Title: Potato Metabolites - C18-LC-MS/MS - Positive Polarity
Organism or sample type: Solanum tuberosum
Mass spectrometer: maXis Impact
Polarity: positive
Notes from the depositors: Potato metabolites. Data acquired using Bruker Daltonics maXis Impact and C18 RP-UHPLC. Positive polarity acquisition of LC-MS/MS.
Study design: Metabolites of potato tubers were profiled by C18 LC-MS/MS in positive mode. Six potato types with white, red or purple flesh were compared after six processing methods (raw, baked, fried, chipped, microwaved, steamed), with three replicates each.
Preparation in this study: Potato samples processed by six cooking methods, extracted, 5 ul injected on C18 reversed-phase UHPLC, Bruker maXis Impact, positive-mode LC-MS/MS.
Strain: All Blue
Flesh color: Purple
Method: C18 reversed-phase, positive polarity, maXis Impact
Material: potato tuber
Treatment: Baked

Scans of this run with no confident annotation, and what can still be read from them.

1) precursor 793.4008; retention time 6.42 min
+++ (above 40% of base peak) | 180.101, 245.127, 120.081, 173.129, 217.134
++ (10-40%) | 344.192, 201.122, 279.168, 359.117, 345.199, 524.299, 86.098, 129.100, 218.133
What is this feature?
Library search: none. No formula scored well.

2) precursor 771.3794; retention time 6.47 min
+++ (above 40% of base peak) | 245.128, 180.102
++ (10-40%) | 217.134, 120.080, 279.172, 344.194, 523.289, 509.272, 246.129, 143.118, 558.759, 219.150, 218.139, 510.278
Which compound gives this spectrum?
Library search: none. No formula scored well.

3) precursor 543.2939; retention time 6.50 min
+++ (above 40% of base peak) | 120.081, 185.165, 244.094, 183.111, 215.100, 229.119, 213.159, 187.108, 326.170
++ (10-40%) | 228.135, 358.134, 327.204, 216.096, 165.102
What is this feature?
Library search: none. No formula scored well.

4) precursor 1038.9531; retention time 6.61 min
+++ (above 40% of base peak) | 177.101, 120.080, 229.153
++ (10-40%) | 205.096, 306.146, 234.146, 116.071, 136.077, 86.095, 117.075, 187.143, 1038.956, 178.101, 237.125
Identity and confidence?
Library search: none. No formula scored well. Fragments with one fitting formula: 116.071 C5H10NO2+, 86.095 C5H12N+.

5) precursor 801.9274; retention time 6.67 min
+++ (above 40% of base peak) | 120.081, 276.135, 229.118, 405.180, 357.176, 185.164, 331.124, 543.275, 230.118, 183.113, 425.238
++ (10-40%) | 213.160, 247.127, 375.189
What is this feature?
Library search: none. No formula scored well.

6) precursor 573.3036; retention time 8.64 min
+++ (above 40% of base peak) | 313.272 [C19H37O3+]
++ (10-40%) | 314.274, 155.010 [C3H8O5P+], 98.985 [H4O4P+], 415.216, 85.101 [C6H13+], 109.032, 136.092, 306.933, 329.058
+ (below 10%) | 268.901, 485.349, 171.067, 270.170
Best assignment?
Likely the lipid LPI 16:0 (C25H49O12P, [M+H]+).
